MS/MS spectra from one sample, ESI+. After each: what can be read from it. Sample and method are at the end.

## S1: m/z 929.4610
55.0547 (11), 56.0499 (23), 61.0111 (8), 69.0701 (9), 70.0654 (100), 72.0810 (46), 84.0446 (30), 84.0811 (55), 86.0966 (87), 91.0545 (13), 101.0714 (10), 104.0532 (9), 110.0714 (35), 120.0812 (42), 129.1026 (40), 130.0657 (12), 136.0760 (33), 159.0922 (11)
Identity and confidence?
Low-mass fragments fit 159.0922 C10H11N2+, 136.0760 C8H10NO+, 130.0657 C9H8N+, 129.1026 C6H13N2O+, 120.0812 C8H10N+, 110.0714 C5H8N3+, 101.0714 C4H9N2O+, 91.0545 C7H7+, 86.0966 C5H12N+, 84.0811 C5H10N+, 84.0446 C4H6NO+, 72.0810 C4H10N+, 70.0654 C4H8N+, 69.0701 C5H9+, 56.0499 C3H6N+, 55.0547 C4H7+. Retention 309 s.

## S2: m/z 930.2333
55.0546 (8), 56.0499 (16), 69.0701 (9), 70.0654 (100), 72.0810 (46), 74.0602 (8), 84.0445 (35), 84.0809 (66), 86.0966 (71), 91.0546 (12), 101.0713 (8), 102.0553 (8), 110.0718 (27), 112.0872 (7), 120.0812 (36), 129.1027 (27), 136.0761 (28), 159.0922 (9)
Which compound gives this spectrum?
Low-mass fragments fit 159.0922 C10H11N2+, 136.0761 C8H10NO+, 129.1027 C6H13N2O+, 120.0812 C8H10N+, 102.0553 C4H8NO2+, 101.0713 C4H9N2O+, 91.0546 C7H7+, 86.0966 C5H12N+, 84.0809 C5H10N+, 84.0445 C4H6NO+, 74.0602 C3H8NO+, 72.0810 C4H10N+, 70.0654 C4H8N+, 69.0701 C5H9+, 56.0499 C3H6N+, 55.0546 C4H7+. Retention 309 s.

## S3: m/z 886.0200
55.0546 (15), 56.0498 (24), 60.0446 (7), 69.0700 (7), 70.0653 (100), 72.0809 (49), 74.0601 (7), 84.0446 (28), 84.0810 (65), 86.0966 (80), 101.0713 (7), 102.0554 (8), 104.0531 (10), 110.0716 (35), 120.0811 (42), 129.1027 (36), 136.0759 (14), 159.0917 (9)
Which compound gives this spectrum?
Low-mass fragments fit 159.0917 C10H11N2+, 129.1027 C6H13N2O+, 120.0811 C8H10N+, 102.0554 C4H8NO2+, 101.0713 C4H9N2O+, 86.0966 C5H12N+, 84.0810 C5H10N+, 84.0446 C4H6NO+, 74.0601 C3H8NO+, 72.0809 C4H10N+, 70.0653 C4H8N+, 69.0700 C5H9+, 60.0446 C2H6NO+, 56.0498 C3H6N+, 55.0546 C4H7+. Retention 310 s.

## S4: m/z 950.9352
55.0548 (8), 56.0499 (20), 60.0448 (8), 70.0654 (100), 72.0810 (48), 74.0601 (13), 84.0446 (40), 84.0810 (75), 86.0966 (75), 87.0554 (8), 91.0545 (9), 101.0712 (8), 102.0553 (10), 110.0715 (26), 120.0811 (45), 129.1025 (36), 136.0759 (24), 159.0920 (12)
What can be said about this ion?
Low-mass fragments fit 159.0920 C10H11N2+, 120.0811 C8H10N+, 110.0715 C5H8N3+, 102.0553 C4H8NO2+, 101.0712 C4H9N2O+, 91.0545 C7H7+, 87.0554 C3H7N2O+, 86.0966 C5H12N+, 84.0810 C5H10N+, 84.0446 C4H6NO+, 74.0601 C3H8NO+, 72.0810 C4H10N+, 70.0654 C4H8N+, 60.0448 C2H6NO+, 56.0499 C3H6N+, 55.0548 C4H7+. Retention 310 s.

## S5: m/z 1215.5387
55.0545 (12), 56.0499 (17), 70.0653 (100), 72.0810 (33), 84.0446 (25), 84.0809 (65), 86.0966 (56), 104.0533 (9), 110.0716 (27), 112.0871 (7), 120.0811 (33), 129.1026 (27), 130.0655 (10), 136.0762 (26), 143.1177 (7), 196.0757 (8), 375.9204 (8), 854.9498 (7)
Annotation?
Low-mass fragments fit 136.0762 C8H10NO+, 130.0655 C9H8N+, 129.1026 C6H13N2O+, 120.0811 C8H10N+, 112.0871 C5H10N3+, 86.0966 C5H12N+, 84.0809 C5H10N+, 84.0446 C4H6NO+, 72.0810 C4H10N+, 70.0653 C4H8N+, 56.0499 C3H6N+, 55.0545 C4H7+. Retention 310 s.

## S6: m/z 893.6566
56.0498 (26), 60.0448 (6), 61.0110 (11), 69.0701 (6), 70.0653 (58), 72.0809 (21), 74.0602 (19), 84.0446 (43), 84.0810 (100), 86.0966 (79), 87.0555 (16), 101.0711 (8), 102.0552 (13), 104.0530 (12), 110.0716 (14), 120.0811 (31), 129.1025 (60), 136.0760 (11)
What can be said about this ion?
Low-mass fragments fit 136.0760 C8H10NO+, 129.1025 C6H13N2O+, 120.0811 C8H10N+, 102.0552 C4H8NO2+, 101.0711 C4H9N2O+, 87.0555 C3H7N2O+, 86.0966 C5H12N+, 84.0810 C5H10N+, 84.0446 C4H6NO+, 74.0602 C3H8NO+, 72.0809 C4H10N+, 70.0653 C4H8N+, 69.0701 C5H9+, 60.0448 C2H6NO+, 56.0498 C3H6N+. Retention 311 s.

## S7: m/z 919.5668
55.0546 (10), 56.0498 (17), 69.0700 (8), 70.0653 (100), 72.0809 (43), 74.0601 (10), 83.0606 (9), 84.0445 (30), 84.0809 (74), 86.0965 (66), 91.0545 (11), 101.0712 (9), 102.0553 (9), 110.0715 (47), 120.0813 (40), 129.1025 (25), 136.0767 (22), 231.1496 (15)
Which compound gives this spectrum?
Low-mass fragments fit 136.0767 C8H10NO+, 120.0813 C8H10N+, 102.0553 C4H8NO2+, 101.0712 C4H9N2O+, 91.0545 C7H7+, 86.0965 C5H12N+, 84.0809 C5H10N+, 84.0445 C4H6NO+, 83.0606 C4H7N2+, 74.0601 C3H8NO+, 72.0809 C4H10N+, 70.0653 C4H8N+, 69.0700 C5H9+, 56.0498 C3H6N+, 55.0546 C4H7+. Retention 311 s.

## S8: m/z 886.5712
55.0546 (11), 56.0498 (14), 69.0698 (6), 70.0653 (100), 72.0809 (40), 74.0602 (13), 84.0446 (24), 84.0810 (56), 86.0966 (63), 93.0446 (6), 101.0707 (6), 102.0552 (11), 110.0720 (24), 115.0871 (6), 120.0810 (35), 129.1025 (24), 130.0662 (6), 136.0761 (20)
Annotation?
Low-mass fragments fit 136.0761 C8H10NO+, 130.0662 C9H8N+, 120.0810 C8H10N+, 115.0871 C5H11N2O+, 102.0552 C4H8NO2+, 101.0707 C4H9N2O+, 93.0446 C5H5N2+, 86.0966 C5H12N+, 84.0810 C5H10N+, 84.0446 C4H6NO+, 74.0602 C3H8NO+, 72.0809 C4H10N+, 70.0653 C4H8N+, 69.0698 C5H9+, 56.0498 C3H6N+, 55.0546 C4H7+. Retention 312 s.

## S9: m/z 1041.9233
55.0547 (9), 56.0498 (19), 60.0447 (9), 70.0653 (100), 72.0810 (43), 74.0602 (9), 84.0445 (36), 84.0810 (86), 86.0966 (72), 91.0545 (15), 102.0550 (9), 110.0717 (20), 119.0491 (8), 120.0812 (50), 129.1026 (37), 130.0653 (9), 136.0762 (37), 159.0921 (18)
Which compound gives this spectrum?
Low-mass fragments fit 159.0921 C10H11N2+, 136.0762 C8H10NO+, 130.0653 C9H8N+, 129.1026 C6H13N2O+, 120.0812 C8H10N+, 102.0550 C4H8NO2+, 91.0545 C7H7+, 86.0966 C5H12N+, 84.0810 C5H10N+, 84.0445 C4H6NO+, 74.0602 C3H8NO+, 72.0810 C4H10N+, 70.0653 C4H8N+, 60.0447 C2H6NO+, 56.0498 C3H6N+, 55.0547 C4H7+. Retention 312 s.

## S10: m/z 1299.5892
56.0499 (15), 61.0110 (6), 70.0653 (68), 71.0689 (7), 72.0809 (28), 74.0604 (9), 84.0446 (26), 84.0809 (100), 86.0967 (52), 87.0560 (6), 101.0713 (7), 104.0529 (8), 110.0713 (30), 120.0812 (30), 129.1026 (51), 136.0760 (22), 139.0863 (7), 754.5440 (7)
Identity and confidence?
Low-mass fragments fit 136.0760 C8H10NO+, 129.1026 C6H13N2O+, 120.0812 C8H10N+, 110.0713 C5H8N3+, 101.0713 C4H9N2O+, 87.0560 C3H7N2O+, 86.0967 C5H12N+, 84.0809 C5H10N+, 84.0446 C4H6NO+, 74.0604 C3H8NO+, 72.0809 C4H10N+, 70.0653 C4H8N+, 56.0499 C3H6N+. Retention 312 s.

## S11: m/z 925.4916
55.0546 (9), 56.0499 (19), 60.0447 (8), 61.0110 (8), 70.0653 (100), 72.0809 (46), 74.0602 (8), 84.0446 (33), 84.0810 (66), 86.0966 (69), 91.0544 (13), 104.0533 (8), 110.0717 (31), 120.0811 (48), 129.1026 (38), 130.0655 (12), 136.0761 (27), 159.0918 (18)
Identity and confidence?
Low-mass fragments fit 159.0918 C10H11N2+, 136.0761 C8H10NO+, 130.0655 C9H8N+, 129.1026 C6H13N2O+, 120.0811 C8H10N+, 91.0544 C7H7+, 86.0966 C5H12N+, 84.0810 C5H10N+, 84.0446 C4H6NO+, 74.0602 C3H8NO+, 72.0809 C4H10N+, 70.0653 C4H8N+, 60.0447 C2H6NO+, 56.0499 C3H6N+, 55.0546 C4H7+. Retention 313 s.

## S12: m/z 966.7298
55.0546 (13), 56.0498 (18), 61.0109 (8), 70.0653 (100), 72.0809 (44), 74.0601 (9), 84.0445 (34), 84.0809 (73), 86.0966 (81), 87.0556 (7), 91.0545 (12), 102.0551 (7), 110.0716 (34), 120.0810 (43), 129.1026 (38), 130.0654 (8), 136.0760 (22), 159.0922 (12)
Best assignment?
Low-mass fragments fit 159.0922 C10H11N2+, 130.0654 C9H8N+, 129.1026 C6H13N2O+, 120.0810 C8H10N+, 102.0551 C4H8NO2+, 91.0545 C7H7+, 87.0556 C3H7N2O+, 86.0966 C5H12N+, 84.0809 C5H10N+, 84.0445 C4H6NO+, 74.0601 C3H8NO+, 72.0809 C4H10N+, 70.0653 C4H8N+, 56.0498 C3H6N+, 55.0546 C4H7+. Retention 313 s.

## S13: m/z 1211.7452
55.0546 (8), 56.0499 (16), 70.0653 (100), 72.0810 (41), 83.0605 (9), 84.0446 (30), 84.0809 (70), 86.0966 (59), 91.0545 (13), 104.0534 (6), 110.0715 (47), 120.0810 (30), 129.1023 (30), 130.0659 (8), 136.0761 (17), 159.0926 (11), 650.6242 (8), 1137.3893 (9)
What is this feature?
Low-mass fragments fit 136.0761 C8H10NO+, 130.0659 C9H8N+, 120.0810 C8H10N+, 91.0545 C7H7+, 86.0966 C5H12N+, 84.0809 C5H10N+, 84.0446 C4H6NO+, 83.0605 C4H7N2+, 72.0810 C4H10N+, 70.0653 C4H8N+, 56.0499 C3H6N+, 55.0546 C4H7+. Retention 314 s.

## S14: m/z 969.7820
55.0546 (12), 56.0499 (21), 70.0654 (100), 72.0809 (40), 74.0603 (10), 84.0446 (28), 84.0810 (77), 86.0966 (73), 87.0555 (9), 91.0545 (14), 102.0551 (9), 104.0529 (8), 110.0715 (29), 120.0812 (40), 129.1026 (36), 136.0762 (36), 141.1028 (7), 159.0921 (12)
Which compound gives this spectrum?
Low-mass fragments fit 159.0921 C10H11N2+, 141.1028 C7H13N2O+, 136.0762 C8H10NO+, 129.1026 C6H13N2O+, 120.0812 C8H10N+, 102.0551 C4H8NO2+, 91.0545 C7H7+, 87.0555 C3H7N2O+, 86.0966 C5H12N+, 84.0810 C5H10N+, 84.0446 C4H6NO+, 74.0603 C3H8NO+, 72.0809 C4H10N+, 70.0654 C4H8N+, 56.0499 C3H6N+, 55.0546 C4H7+. Retention 314 s.

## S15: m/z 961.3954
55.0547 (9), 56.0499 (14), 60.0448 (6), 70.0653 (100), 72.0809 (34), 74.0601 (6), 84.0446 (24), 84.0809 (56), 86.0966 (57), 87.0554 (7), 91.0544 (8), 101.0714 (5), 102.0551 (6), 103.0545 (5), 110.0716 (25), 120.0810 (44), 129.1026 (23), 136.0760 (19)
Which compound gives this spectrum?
Low-mass fragments fit 129.1026 C6H13N2O+, 120.0810 C8H10N+, 103.0545 C8H7+, 102.0551 C4H8NO2+, 101.0714 C4H9N2O+, 91.0544 C7H7+, 87.0554 C3H7N2O+, 86.0966 C5H12N+, 84.0809 C5H10N+, 84.0446 C4H6NO+, 74.0601 C3H8NO+, 72.0809 C4H10N+, 70.0653 C4H8N+, 60.0448 C2H6NO+, 56.0499 C3H6N+, 55.0547 C4H7+. Retention 314 s.

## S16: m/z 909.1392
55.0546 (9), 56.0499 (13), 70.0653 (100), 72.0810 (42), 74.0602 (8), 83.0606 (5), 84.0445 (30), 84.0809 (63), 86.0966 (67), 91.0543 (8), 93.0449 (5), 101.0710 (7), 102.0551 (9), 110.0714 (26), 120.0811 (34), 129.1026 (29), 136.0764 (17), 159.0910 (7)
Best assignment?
Low-mass fragments fit 136.0764 C8H10NO+, 129.1026 C6H13N2O+, 120.0811 C8H10N+, 110.0714 C5H8N3+, 102.0551 C4H8NO2+, 101.0710 C4H9N2O+, 91.0543 C7H7+, 86.0966 C5H12N+, 84.0809 C5H10N+, 84.0445 C4H6NO+, 83.0606 C4H7N2+, 74.0602 C3H8NO+, 72.0810 C4H10N+, 70.0653 C4H8N+, 56.0499 C3H6N+, 55.0546 C4H7+. Retention 314 s.

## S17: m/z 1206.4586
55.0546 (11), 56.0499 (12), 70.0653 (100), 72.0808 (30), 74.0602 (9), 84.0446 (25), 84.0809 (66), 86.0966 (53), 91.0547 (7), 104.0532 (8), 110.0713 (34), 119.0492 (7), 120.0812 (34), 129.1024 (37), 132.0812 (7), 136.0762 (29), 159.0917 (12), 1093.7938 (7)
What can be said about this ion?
Low-mass fragments fit 159.0917 C10H11N2+, 136.0762 C8H10NO+, 132.0812 C9H10N+, 120.0812 C8H10N+, 110.0713 C5H8N3+, 91.0547 C7H7+, 86.0966 C5H12N+, 84.0809 C5H10N+, 84.0446 C4H6NO+, 74.0602 C3H8NO+, 72.0808 C4H10N+, 70.0653 C4H8N+, 56.0499 C3H6N+, 55.0546 C4H7+. Retention 314 s.

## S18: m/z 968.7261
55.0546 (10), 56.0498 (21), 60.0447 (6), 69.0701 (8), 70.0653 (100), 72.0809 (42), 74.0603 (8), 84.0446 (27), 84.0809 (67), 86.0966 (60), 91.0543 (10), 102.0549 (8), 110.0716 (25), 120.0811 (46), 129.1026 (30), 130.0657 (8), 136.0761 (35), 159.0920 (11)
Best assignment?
Low-mass fragments fit 159.0920 C10H11N2+, 136.0761 C8H10NO+, 130.0657 C9H8N+, 129.1026 C6H13N2O+, 120.0811 C8H10N+, 102.0549 C4H8NO2+, 91.0543 C7H7+, 86.0966 C5H12N+, 84.0809 C5H10N+, 84.0446 C4H6NO+, 74.0603 C3H8NO+, 72.0809 C4H10N+, 70.0653 C4H8N+, 69.0701 C5H9+, 60.0447 C2H6NO+, 56.0498 C3H6N+, 55.0546 C4H7+. Retention 315 s.

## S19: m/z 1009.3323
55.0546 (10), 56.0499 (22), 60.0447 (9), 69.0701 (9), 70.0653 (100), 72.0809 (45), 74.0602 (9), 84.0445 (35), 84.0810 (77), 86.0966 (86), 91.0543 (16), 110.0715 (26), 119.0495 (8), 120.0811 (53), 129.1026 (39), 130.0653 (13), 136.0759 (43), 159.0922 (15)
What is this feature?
Low-mass fragments fit 159.0922 C10H11N2+, 130.0653 C9H8N+, 129.1026 C6H13N2O+, 120.0811 C8H10N+, 110.0715 C5H8N3+, 91.0543 C7H7+, 86.0966 C5H12N+, 84.0810 C5H10N+, 84.0445 C4H6NO+, 74.0602 C3H8NO+, 72.0809 C4H10N+, 70.0653 C4H8N+, 69.0701 C5H9+, 60.0447 C2H6NO+, 56.0499 C3H6N+, 55.0546 C4H7+. Retention 315 s.

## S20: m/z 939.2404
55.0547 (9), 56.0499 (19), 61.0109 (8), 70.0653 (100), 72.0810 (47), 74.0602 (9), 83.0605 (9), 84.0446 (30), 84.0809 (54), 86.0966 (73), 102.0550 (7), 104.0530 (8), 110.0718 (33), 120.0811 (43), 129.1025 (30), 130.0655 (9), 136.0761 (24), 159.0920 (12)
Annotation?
Low-mass fragments fit 159.0920 C10H11N2+, 136.0761 C8H10NO+, 130.0655 C9H8N+, 120.0811 C8H10N+, 102.0550 C4H8NO2+, 86.0966 C5H12N+, 84.0809 C5H10N+, 84.0446 C4H6NO+, 83.0605 C4H7N2+, 74.0602 C3H8NO+, 72.0810 C4H10N+, 70.0653 C4H8N+, 56.0499 C3H6N+, 55.0547 C4H7+. Retention 315 s.

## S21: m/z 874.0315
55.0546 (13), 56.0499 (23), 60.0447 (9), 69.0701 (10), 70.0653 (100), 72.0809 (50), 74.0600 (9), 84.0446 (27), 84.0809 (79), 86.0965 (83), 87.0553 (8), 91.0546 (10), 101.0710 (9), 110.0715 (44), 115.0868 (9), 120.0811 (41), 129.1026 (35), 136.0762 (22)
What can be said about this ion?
Low-mass fragments fit 136.0762 C8H10NO+, 129.1026 C6H13N2O+, 120.0811 C8H10N+, 115.0868 C5H11N2O+, 101.0710 C4H9N2O+, 91.0546 C7H7+, 87.0553 C3H7N2O+, 86.0965 C5H12N+, 84.0809 C5H10N+, 84.0446 C4H6NO+, 74.0600 C3H8NO+, 72.0809 C4H10N+, 70.0653 C4H8N+, 69.0701 C5H9+, 60.0447 C2H6NO+, 56.0499 C3H6N+, 55.0546 C4H7+. Retention 316 s.

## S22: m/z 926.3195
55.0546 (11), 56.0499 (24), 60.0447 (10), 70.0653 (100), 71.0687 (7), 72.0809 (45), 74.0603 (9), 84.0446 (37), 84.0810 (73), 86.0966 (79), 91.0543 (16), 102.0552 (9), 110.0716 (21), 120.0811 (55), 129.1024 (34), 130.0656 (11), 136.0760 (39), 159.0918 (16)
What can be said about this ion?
Best ion formula, uncertain: C42H49N9NaO12S+. Another ion of the same compound would help confirm this. Retention 316 s.
Assigned peaks: 159.0918 C10H11N2+ | 136.0760 C8H10NO+ | 130.0656 C9H8N+ | 129.1024 C6H13N2O+ | 120.0811 C8H10N+ | 110.0716 C5H8N3+ | 102.0552 C4H8NO2+ | 91.0543 C7H7+ | 86.0966 C5H12N+ | 84.0810 C5H10N+ | 84.0446 C4H6NO+ | 74.0603 C3H8NO+ | 72.0809 C4H10N+ | 70.0653 C4H8N+ | 60.0447 C2H6NO+ | 56.0499 C3H6N+ | 55.0546 C4H7+

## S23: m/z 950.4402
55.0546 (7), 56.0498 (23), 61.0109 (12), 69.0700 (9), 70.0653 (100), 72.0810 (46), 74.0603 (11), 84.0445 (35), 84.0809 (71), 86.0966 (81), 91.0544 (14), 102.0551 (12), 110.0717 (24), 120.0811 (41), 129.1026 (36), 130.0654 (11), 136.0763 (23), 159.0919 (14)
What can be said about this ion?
Low-mass fragments fit 159.0919 C10H11N2+, 136.0763 C8H10NO+, 130.0654 C9H8N+, 129.1026 C6H13N2O+, 120.0811 C8H10N+, 102.0551 C4H8NO2+, 91.0544 C7H7+, 86.0966 C5H12N+, 84.0809 C5H10N+, 84.0445 C4H6NO+, 74.0603 C3H8NO+, 72.0810 C4H10N+, 70.0653 C4H8N+, 69.0700 C5H9+, 56.0498 C3H6N+, 55.0546 C4H7+. Retention 317 s.

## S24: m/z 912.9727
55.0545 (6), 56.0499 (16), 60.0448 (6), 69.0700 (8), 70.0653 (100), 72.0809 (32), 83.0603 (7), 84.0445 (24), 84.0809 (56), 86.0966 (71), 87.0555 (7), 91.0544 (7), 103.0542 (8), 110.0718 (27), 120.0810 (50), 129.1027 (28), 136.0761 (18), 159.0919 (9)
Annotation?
Low-mass fragments fit 159.0919 C10H11N2+, 136.0761 C8H10NO+, 129.1027 C6H13N2O+, 120.0810 C8H10N+, 103.0542 C8H7+, 91.0544 C7H7+, 87.0555 C3H7N2O+, 86.0966 C5H12N+, 84.0809 C5H10N+, 84.0445 C4H6NO+, 83.0603 C4H7N2+, 72.0809 C4H10N+, 70.0653 C4H8N+, 69.0700 C5H9+, 60.0448 C2H6NO+, 56.0499 C3H6N+, 55.0545 C4H7+. Retention 318 s.

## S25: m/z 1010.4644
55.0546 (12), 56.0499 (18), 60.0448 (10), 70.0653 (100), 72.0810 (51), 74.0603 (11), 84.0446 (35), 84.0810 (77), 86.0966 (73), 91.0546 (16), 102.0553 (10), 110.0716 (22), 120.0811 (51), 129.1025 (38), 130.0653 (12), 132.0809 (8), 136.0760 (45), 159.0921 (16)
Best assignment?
Low-mass fragments fit 159.0921 C10H11N2+, 136.0760 C8H10NO+, 132.0809 C9H10N+, 130.0653 C9H8N+, 129.1025 C6H13N2O+, 120.0811 C8H10N+, 102.0553 C4H8NO2+, 91.0546 C7H7+, 86.0966 C5H12N+, 84.0810 C5H10N+, 84.0446 C4H6NO+, 74.0603 C3H8NO+, 72.0810 C4H10N+, 70.0653 C4H8N+, 60.0448 C2H6NO+, 56.0499 C3H6N+, 55.0546 C4H7+. Retention 318 s.

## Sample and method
Sample origin: Mus musculus
Instrument: Q Exactive
Study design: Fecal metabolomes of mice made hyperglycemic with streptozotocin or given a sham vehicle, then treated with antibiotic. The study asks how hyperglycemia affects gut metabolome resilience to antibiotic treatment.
Method: Q Exactive
Material: feces
Strain: C57BL/6J
Data set: Hyperglycemic Gut Antibiotic Resilience
Repository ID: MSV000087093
